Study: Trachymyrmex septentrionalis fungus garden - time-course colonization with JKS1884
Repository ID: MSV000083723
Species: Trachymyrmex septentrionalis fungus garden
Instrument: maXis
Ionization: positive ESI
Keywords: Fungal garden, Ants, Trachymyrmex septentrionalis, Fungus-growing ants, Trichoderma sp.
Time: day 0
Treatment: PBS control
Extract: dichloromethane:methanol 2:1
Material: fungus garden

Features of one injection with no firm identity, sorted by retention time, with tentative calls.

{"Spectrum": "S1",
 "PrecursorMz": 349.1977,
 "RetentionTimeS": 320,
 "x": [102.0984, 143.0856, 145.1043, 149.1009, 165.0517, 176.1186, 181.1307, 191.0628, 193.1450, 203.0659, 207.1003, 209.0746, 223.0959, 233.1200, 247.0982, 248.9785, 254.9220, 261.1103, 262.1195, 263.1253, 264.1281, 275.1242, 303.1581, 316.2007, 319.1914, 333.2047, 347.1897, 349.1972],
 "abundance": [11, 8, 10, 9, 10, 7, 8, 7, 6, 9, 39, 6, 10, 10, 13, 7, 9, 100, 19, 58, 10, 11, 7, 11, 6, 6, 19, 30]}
Tentative composition C18H30NaO5+. Another ion of the same compound would help confirm this.
Peak assignments: m/z 349.1972 C18H30NaO5+ precursor; m/z 319.1914 C17H28NaO4+ loss of CH2O; m/z 303.1581 C16H24NaO4+ loss of C2H6O; m/z 263.1253 C13H20NaO4+ loss of C5H10O; m/z 262.1195 C13H19NaO4+•; m/z 261.1103 C13H18NaO4+ loss of C5H12O; m/z 223.0959 C10H16NaO4+; m/z 207.1003 C10H16NaO3+; m/z 193.1450 C9H21O4+; m/z 143.0856 C11H11+

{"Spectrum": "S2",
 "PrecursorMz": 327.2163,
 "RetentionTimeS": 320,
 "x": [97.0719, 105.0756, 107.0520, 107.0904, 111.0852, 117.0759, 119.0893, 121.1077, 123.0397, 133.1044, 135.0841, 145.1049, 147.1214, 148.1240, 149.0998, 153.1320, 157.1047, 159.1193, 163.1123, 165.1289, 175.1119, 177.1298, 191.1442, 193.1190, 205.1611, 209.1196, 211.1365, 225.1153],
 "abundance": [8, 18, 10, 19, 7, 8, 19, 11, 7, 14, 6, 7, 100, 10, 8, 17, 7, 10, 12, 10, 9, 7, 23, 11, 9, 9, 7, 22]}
Tentative composition C18H31O5+. This scan alone may not settle the call. Some main peaks are unassigned, so the spectrum may be mixed.

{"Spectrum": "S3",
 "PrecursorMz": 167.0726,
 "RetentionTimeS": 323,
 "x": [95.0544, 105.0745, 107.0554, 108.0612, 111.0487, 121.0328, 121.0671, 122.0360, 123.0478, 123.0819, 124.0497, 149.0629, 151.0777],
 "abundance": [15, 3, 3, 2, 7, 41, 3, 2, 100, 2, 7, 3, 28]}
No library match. Ranked ion formulas (unconfirmed): C6H15O3S+ 0.12. Mass differences fit C2H6O to 121.0328.

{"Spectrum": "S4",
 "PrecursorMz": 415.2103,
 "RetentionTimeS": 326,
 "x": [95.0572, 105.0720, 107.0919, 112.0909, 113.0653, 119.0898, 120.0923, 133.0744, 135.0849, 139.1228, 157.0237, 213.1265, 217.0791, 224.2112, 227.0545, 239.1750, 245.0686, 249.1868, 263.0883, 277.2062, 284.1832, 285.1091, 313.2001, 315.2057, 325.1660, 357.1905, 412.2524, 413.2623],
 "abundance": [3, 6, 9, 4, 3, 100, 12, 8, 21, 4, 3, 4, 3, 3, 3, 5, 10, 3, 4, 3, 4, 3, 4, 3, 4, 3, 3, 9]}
Likely formula C24H30O6 ([M+H]+, ion C24H31O6+). Some main peaks are unassigned, so the spectrum may be mixed.

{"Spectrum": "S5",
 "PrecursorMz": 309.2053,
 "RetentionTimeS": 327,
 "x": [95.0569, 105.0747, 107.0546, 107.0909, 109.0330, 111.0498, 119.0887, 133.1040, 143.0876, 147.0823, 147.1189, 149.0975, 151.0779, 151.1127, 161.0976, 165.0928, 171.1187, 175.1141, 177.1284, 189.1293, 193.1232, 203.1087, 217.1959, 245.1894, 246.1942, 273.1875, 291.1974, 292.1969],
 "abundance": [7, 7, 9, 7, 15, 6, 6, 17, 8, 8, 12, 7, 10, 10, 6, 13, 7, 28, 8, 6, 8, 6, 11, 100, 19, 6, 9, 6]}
Ion formula C18H29O4+; adduct and structure open. This scan alone may not settle the call.

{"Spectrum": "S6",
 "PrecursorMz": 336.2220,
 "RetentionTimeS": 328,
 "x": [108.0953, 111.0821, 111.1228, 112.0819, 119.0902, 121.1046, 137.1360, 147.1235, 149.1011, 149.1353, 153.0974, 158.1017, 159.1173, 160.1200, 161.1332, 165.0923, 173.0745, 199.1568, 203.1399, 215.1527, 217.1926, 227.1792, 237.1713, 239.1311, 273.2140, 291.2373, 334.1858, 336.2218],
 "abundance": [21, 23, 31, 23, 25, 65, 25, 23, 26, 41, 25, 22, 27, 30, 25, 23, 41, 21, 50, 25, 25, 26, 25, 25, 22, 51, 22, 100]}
Tentative composition C18H32NaO4+. What was isolated is the M+1 isotope of that ion.

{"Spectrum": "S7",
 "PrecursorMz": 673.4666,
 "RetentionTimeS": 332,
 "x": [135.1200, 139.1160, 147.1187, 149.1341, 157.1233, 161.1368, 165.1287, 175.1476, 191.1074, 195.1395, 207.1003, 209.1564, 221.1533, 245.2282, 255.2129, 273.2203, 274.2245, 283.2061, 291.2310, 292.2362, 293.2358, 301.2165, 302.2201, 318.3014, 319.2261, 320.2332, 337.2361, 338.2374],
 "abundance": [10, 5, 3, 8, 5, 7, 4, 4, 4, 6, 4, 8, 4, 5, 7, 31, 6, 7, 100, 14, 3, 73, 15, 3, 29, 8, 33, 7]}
Ion formula C40H65O8+; adduct and structure open. This scan alone may not settle the call.

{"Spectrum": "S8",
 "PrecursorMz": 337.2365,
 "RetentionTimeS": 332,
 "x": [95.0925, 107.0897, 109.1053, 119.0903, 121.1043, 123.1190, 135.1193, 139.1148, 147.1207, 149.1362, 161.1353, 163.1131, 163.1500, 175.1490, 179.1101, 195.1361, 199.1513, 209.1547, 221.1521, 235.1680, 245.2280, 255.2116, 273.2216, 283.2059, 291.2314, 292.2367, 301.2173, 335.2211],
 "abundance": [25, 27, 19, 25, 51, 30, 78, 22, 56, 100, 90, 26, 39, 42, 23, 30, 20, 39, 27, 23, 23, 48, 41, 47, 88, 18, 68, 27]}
Ion formula C20H33O4+; adduct and structure open. This scan alone may not settle the call. Some main peaks are unassigned, so the spectrum may be mixed.

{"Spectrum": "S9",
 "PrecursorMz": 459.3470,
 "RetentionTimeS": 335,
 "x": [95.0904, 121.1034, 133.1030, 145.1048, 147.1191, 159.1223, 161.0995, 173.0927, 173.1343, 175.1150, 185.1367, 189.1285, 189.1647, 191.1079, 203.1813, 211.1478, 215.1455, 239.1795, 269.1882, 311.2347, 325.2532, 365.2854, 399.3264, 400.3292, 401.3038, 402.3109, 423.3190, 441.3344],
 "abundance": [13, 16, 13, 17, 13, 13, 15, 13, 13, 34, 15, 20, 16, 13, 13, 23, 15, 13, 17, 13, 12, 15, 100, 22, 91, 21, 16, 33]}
Tentative composition C29H47O4+. This scan alone may not settle the call.

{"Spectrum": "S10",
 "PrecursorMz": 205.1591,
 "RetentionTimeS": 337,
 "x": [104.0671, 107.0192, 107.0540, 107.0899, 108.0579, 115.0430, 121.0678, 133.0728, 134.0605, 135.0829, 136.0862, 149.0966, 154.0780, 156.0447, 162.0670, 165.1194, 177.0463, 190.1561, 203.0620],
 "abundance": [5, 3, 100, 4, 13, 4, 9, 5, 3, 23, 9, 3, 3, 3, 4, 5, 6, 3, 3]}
Ion formula C14H21O+; adduct and structure open. This scan alone may not settle the call. Some main peaks are unassigned, so the spectrum may be mixed.

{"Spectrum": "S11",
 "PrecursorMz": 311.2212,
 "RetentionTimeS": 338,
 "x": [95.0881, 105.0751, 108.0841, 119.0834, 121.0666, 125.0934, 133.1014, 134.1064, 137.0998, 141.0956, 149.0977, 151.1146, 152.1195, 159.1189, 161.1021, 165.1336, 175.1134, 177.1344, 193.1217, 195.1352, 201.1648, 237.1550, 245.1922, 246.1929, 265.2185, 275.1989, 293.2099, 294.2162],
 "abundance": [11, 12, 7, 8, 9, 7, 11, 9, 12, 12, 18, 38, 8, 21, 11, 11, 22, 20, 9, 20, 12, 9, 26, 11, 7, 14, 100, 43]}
Likely formula C18H30O4 ([M+H]+, ion C18H31O4+).

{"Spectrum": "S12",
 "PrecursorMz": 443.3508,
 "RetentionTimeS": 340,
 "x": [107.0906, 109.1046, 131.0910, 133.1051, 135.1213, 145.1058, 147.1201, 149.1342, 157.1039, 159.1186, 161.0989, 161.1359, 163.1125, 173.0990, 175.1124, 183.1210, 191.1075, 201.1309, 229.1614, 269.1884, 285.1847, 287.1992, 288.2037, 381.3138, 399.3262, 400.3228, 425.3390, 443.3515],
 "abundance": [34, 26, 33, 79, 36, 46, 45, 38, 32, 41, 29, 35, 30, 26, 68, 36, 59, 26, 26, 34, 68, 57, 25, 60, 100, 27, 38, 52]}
Tentative composition C29H47O3+. This spectrum alone may not be enough to confirm it.

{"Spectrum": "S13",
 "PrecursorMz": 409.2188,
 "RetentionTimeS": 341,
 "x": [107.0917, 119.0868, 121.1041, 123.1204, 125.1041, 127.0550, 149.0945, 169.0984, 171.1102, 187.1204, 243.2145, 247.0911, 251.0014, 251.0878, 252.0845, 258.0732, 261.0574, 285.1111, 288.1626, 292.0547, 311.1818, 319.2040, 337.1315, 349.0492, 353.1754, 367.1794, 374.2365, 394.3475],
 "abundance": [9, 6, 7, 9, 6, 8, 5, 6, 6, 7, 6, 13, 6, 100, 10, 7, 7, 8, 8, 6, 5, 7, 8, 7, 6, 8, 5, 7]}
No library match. Formula: undetermined. By mass alone: 127.0550 C10H7+, 119.0868 C9H11+.

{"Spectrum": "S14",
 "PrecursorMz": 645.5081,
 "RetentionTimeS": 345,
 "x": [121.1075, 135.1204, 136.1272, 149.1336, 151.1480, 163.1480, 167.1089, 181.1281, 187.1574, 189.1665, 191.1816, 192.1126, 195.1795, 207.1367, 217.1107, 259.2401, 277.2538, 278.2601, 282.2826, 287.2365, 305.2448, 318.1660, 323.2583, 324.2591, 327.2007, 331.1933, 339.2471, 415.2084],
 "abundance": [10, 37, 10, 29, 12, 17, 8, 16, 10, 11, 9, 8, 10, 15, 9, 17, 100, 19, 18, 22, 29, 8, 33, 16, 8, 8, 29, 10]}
Tentative composition C40H69O6+. Another ion of the same compound would help confirm this.

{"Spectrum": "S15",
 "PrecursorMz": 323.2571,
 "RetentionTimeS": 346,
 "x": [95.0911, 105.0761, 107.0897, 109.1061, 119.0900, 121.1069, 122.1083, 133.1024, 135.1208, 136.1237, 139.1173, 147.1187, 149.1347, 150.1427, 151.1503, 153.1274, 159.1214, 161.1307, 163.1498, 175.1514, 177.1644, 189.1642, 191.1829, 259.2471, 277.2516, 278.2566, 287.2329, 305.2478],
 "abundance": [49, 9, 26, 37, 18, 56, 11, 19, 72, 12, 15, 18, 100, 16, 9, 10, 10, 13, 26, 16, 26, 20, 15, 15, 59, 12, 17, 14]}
Ion formula C20H35O3+; adduct and structure open. This scan alone may not settle the call. Some main peaks are unassigned, so the spectrum may be mixed.

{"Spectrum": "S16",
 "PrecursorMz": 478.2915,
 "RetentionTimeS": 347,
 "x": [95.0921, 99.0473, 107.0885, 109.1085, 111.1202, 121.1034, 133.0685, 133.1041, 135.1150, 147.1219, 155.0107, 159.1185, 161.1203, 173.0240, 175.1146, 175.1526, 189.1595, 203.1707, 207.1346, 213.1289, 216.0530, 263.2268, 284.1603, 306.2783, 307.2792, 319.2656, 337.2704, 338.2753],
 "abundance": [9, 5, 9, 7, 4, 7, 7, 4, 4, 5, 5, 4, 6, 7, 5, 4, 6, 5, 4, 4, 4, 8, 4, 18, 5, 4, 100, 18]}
Ion formula C23H45NO7P+; adduct and structure open. This scan alone may not settle the call.

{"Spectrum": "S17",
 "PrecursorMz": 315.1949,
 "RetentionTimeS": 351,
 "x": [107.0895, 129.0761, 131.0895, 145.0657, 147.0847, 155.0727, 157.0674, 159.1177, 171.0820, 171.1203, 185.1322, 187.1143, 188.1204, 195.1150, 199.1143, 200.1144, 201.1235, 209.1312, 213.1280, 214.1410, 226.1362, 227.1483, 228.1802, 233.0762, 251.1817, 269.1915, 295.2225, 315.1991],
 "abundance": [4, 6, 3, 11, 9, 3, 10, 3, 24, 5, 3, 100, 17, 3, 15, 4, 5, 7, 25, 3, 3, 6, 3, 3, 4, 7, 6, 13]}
Ion formula C20H27O3+; adduct and structure open. This scan alone may not settle the call. Some main peaks are unassigned, so the spectrum may be mixed.

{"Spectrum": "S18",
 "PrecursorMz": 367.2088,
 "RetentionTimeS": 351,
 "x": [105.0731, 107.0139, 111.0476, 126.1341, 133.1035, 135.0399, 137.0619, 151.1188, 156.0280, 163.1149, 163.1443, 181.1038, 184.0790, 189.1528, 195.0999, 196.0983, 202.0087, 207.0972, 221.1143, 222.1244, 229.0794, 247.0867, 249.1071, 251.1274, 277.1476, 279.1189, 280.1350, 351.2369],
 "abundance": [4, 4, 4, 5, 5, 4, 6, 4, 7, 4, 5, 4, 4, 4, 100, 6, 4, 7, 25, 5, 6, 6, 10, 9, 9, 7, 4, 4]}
Tentative composition C18H32NaO6+. This scan alone may not settle the call.
Peak assignments: m/z 251.1274 C12H20NaO4+; m/z 195.0999 C9H16NaO3+

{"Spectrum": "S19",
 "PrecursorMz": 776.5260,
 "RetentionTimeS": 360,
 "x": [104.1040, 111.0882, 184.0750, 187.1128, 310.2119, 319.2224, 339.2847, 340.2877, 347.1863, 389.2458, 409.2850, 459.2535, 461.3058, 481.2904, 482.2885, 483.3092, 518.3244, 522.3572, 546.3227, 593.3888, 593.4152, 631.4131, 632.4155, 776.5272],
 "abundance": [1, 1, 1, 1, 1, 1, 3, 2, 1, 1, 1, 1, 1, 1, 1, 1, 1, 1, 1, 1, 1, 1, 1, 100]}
[M+Na]+ of C38H71N7O8; a weak lead is Hypocrin NPDG C, CCCCCCCC(=O)NC(C)(C)C(=O)NCC(=O)NC(CC(C)C)C(=O)NC(C)(C)C(=O)NCC(=O)NC(C(=O)NC(CO)CC(C)C)C(C)CC or something close to it. Another ion of the same compound would help confirm this.
Peak assignments: m/z 776.5272 C38H71N7NaO8+ precursor; m/z 593.3888 C29H54N4NaO7+; m/z 546.3227 C21H45N7NaO8+; m/z 459.2535 C17H36N6NaO7+; m/z 340.2877 C20H38NO3+; m/z 339.2847 C15H36N6NaO+; m/z 187.1128 C13H15O+; m/z 184.0750 C10H11NNaO+
